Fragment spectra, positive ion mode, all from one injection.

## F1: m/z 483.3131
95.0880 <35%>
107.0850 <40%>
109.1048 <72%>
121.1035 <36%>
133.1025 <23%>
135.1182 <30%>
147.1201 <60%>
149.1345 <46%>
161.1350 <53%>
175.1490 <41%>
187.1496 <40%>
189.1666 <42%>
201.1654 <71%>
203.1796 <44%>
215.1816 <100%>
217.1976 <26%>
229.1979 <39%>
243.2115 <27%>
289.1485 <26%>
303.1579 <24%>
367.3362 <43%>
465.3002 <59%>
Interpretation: Best ion formula, uncertain: C27H47O5S+. Another ion of the same compound would help confirm this. Confidence 0.73. It comes off at 356 s.
Fragment ions: m/z 107.0850 C8H11+ | m/z 133.1025 C10H13+ | m/z 147.1201 C8H19S+ | m/z 161.1350 C9H21S+ | m/z 175.1490 C13H19+ | m/z 189.1666 C11H25S+ | m/z 203.1796 C15H23+ | m/z 215.1816 C13H27S+ | m/z 217.1976 C13H29S+ | m/z 229.1979 C14H29S+ | m/z 289.1485 C14H25O4S+ (loss of C13H22O) | m/z 367.3362 C24H47S+ (loss of C3O5) | m/z 465.3002 C27H45O4S+ (loss of H2O)

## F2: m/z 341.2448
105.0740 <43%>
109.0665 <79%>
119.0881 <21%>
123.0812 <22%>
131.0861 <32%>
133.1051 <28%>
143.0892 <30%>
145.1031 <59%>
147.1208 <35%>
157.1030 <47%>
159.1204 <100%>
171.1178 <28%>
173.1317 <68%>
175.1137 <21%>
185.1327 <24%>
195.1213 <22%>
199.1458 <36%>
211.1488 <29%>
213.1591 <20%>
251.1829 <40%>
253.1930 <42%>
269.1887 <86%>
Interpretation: Low-mass fragments fit 131.0861 C10H11+. It comes off at 375 s.

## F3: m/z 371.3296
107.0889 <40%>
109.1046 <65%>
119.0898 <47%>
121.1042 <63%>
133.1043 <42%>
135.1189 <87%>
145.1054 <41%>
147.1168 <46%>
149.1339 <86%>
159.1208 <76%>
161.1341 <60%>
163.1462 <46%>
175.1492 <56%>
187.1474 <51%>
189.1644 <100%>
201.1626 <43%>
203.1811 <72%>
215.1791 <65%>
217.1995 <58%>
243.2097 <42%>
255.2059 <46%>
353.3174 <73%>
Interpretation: Composition C26H43O+; not identified further. It comes off at 379 s.

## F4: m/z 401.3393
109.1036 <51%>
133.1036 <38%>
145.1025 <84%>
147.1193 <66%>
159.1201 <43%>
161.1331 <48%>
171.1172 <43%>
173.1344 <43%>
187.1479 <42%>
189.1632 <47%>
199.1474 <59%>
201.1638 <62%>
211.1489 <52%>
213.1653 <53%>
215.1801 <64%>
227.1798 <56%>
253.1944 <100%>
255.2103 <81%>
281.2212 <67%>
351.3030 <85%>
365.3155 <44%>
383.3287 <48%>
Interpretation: Composition C27H45O2+; not identified further. It comes off at 384 s.

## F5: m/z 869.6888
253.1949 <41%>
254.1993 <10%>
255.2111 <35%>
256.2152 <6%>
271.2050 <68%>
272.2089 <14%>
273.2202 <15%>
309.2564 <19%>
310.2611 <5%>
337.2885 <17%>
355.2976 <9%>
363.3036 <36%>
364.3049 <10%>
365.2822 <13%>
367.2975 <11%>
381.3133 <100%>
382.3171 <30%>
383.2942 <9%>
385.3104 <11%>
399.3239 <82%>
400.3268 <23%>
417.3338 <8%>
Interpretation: Ion C54H93O8+, likely [2M+H]+ of C27H46O4; structure open. Another ion of the same compound would help confirm this. Confidence 0.71. It comes off at 341 s.
Fragment ions: m/z 253.1949 C19H25+ | m/z 255.2111 C19H27+ | m/z 271.2050 C19H27O+ | m/z 273.2202 C19H29O+ | m/z 309.2564 C23H33+ | m/z 337.2885 C25H37+ | m/z 355.2976 C25H39O+ | m/z 363.3036 C27H39+ | m/z 365.2822 C26H37O+ | m/z 367.2975 C26H39O+ | m/z 381.3133 C27H41O+ | m/z 383.2942 C26H39O2+ | m/z 385.3104 C26H41O2+ | m/z 399.3239 C27H43O2+ | m/z 417.3338 C27H45O3+

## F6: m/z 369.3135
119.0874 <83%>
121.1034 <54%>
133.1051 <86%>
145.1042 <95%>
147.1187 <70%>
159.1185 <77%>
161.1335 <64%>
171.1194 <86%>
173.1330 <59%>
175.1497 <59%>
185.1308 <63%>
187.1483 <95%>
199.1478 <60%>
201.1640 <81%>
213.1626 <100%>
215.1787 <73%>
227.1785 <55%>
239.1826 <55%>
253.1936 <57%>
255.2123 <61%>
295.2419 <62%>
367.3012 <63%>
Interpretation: Composition C26H41O+; not identified further. It comes off at 344 s.

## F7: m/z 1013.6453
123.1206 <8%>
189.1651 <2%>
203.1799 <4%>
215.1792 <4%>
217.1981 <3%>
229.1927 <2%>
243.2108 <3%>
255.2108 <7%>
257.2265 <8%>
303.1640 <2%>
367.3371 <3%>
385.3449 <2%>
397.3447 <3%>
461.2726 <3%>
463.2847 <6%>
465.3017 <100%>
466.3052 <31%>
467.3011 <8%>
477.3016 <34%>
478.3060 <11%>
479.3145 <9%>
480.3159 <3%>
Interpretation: Composition C48H100N2NaO14P2+; not identified further. A better scan would help confirm this. Confidence 0.94. It comes off at 356 s.
Fragment ions: m/z 257.2265 C19H29+

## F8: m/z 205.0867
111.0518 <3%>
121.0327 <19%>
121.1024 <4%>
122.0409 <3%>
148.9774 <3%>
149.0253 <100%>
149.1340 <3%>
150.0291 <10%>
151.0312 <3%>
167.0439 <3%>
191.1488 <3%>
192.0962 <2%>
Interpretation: Composition C12H13O3+; not identified further. A better scan would help confirm this. Some main peaks are unassigned, so the spectrum may be mixed. It comes off at 380 s.

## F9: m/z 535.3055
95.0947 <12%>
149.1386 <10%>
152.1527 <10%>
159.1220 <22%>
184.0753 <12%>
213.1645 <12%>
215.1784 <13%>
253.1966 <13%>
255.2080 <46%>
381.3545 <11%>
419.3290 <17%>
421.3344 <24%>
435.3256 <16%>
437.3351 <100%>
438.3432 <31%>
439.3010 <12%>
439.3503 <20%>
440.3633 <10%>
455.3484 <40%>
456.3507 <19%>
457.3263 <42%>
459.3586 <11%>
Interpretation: Best ion formula, uncertain: C28H48NaO6S+. Confidence 0.57. It comes off at 374 s.
Fragment ions: m/z 213.1645 C16H21+ | m/z 419.3290 C25H48NaOS+ (loss of C3O5) | m/z 421.3344 C26H45O4+ (loss of C2H3NaO2S) | m/z 437.3351 C28H46NaO2+ (loss of H2O4S) | m/z 439.3503 C28H48NaO2+ (loss of O4S) | m/z 455.3484 C28H48NaO3+ (loss of SO3) | m/z 457.3263 C27H46NaO4+ (loss of CH2O2S)

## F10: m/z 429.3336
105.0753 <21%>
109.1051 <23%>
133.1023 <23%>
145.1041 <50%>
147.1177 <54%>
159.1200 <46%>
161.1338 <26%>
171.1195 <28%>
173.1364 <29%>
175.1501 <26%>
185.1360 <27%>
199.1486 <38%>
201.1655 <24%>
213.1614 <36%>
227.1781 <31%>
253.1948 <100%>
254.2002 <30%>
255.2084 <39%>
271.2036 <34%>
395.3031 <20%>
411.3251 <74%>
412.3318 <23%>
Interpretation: Tentatively CC(CCCC(C)C1CCC2C3C(O)CC4CC(O)CCC4(C)C3CC(O)C12C)CC(=O)O or a related isomer (C28H48O5, [M+H-2H2O]+). Likely class: Steroids and steroid derivatives. Confidence 0.51. It comes off at 351 s.
Fragment ions: m/z 133.1023 C10H13+ | m/z 147.1177 C11H15+ | m/z 199.1486 C15H19+ | m/z 213.1614 C16H21+ | m/z 227.1781 C17H23+ | m/z 253.1948 C19H25+ (loss of C9H20O3) | m/z 255.2084 C19H27+ (loss of C9H18O3) | m/z 271.2036 C19H27O+ (loss of C9H18O2) | m/z 411.3251 C28H43O2+ (loss of H2O)

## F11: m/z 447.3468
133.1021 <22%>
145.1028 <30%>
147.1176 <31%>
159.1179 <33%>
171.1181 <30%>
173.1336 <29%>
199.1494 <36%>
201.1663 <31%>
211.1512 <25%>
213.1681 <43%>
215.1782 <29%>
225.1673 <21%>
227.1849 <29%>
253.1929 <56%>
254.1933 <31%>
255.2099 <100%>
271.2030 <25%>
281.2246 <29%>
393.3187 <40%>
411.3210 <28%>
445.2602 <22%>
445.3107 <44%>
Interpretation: Composition C28H47O4+; not identified further. It comes off at 366 s.

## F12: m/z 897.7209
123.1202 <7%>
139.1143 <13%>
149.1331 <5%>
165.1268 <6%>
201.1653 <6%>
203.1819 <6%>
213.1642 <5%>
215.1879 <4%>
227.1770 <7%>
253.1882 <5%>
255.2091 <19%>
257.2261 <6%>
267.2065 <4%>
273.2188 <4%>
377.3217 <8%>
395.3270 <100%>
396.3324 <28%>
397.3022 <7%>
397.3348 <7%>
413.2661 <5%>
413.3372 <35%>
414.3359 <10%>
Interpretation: Best ion formula, uncertain: C56H97O8+. Another ion of the same compound would help confirm this. Confidence 0.71. It comes off at 360 s.
Fragment ions: m/z 149.1331 C11H17+ | m/z 165.1268 C11H17O+ | m/z 201.1653 C15H21+ | m/z 213.1642 C16H21+ | m/z 227.1770 C17H23+ | m/z 255.2091 C19H27+ | m/z 257.2261 C19H29+ | m/z 273.2188 C19H29O+ | m/z 377.3217 C28H41+ | m/z 395.3270 C28H43O+ | m/z 413.2661 C26H37O4+ | m/z 413.3372 C28H45O2+

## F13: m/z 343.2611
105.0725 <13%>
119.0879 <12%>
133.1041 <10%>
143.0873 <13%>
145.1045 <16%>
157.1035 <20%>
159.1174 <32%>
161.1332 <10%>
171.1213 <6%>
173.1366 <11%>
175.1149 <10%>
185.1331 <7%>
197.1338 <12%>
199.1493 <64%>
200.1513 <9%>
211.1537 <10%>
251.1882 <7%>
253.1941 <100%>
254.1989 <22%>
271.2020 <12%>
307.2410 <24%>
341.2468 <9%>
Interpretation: Best ion formula, uncertain: C23H35O2+. Likely class: Steroids and steroid derivatives. Confidence 0.70. It comes off at 371 s.
Fragment ions: m/z 159.1174 C12H15+ (loss of C11H20O2) | m/z 161.1332 C12H17+ (loss of C11H18O2) | m/z 185.1331 C14H17+ (loss of C9H18O2) | m/z 197.1338 C15H17+ (loss of C8H18O2) | m/z 199.1493 C15H19+ (loss of C8H16O2) | m/z 253.1941 C19H25+ (loss of C4H10O2) | m/z 307.2410 C23H31+ (loss of 2 H2O)

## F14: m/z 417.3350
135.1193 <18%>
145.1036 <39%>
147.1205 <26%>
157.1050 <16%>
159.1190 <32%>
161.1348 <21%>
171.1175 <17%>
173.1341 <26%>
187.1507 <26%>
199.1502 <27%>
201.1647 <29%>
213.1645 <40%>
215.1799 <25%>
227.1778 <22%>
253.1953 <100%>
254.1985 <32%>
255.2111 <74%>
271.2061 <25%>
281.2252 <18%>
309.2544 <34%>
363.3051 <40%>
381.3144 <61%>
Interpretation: Composition C27H45O3+; not identified further. Some main peaks are unassigned, so the spectrum may be mixed. It comes off at 342 s.

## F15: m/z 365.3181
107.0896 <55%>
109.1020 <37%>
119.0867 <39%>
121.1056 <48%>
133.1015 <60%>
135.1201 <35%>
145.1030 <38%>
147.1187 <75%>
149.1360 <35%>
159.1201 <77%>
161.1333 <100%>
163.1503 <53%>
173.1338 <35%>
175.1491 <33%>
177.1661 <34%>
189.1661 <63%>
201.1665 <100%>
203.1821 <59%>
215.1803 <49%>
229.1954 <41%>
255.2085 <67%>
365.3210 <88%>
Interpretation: Best ion formula, uncertain: C27H41+. Possibly formed in the source. Some main peaks are unassigned, so the spectrum may be mixed. It comes off at 384 s.

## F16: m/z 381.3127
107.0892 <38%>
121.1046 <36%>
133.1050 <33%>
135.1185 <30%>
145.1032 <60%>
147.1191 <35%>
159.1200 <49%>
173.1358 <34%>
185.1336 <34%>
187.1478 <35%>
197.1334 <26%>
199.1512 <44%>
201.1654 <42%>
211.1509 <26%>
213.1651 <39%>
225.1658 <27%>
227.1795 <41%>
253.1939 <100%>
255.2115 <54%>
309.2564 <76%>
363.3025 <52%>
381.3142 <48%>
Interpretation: Best ion formula, uncertain: C27H41O+. It comes off at 341 s.

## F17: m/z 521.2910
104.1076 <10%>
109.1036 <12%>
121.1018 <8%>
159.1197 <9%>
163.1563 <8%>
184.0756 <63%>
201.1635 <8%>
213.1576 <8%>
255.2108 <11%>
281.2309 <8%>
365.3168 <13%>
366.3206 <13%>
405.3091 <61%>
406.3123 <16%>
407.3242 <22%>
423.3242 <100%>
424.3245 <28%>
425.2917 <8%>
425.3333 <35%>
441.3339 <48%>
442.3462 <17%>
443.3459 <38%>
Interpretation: Losses from the precursor: SO3 to 441.3339. Low-mass fragments fit 163.1563 C6H19N4O+, 121.1018 C9H13+, 104.1076 C5H14NO+. It comes off at 350 s.

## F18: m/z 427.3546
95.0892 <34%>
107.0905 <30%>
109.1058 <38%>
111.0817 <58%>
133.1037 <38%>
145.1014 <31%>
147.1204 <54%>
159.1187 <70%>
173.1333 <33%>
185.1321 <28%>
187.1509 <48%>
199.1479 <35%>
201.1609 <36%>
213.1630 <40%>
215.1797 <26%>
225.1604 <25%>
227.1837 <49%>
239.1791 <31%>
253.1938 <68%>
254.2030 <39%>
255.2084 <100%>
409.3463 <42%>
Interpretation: Composition C29H47O2+; not identified further. Some main peaks are unassigned, so the spectrum may be mixed. It comes off at 376 s.

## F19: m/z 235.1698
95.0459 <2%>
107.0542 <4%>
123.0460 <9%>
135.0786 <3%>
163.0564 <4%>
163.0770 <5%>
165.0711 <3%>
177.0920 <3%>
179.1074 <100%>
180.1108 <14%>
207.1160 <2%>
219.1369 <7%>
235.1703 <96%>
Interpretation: Ion C15H23O2+, likely [M+H]+ of C15H22O2; structure open. A better scan would help confirm this. Confidence 0.84. It comes off at 362 s.
Fragment ions: m/z 179.1074 C11H15O2+ (loss of C4H8) | m/z 219.1369 C14H19O2+ (loss of CH4) | m/z 235.1703 precursor

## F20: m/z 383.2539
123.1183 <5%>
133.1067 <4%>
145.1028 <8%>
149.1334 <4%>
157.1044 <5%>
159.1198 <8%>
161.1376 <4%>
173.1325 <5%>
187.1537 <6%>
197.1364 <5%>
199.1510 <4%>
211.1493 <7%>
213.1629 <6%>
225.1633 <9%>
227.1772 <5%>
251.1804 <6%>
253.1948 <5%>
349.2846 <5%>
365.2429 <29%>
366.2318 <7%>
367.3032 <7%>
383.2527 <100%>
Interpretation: Losses from the precursor: H2O to 365.2429. Low-mass fragments fit 173.1325 C13H17+, 149.1334 C11H17+. It comes off at 370 s.

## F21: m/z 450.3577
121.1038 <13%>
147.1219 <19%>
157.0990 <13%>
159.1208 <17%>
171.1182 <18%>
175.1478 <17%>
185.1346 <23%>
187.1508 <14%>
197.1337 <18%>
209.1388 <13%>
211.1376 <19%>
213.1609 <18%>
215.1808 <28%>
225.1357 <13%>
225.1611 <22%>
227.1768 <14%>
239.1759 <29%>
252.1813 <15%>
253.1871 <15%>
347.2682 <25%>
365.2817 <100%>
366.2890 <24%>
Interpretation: Best ion formula, uncertain: C27H48NO4+. It comes off at 374 s.

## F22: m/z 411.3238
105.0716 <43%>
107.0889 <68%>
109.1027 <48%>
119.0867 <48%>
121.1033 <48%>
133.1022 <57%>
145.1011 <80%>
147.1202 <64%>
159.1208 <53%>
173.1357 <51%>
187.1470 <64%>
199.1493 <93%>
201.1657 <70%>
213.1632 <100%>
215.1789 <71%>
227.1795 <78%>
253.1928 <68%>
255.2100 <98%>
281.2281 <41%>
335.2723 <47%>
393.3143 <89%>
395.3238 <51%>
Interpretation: Best ion formula, uncertain: C28H43O2+. Confidence 0.59. It comes off at 367 s.
Fragment ions: m/z 119.0867 C9H11+ | m/z 133.1022 C10H13+ | m/z 145.1011 C11H13+ | m/z 187.1470 C14H19+ | m/z 199.1493 C15H19+ | m/z 213.1632 C16H21+ (loss of C12H22O2) | m/z 215.1789 C16H23+ (loss of C12H20O2) | m/z 227.1795 C17H23+ (loss of C11H20O2) | m/z 253.1928 C19H25+ (loss of C9H18O2) | m/z 255.2100 C19H27+ (loss of C9H16O2) | m/z 281.2281 C21H29+ (loss of C7H14O2) | m/z 335.2723 C25H35+ (loss of C3H8O2) | m/z 393.3143 C28H41O+ (loss of H2O)

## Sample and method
Source given for the study: animalia
MS platform: maXis
Preparation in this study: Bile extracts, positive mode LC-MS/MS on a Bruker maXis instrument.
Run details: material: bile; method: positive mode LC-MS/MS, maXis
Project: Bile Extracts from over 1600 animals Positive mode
Tags: Bile Acids, Animals, Bile Salts
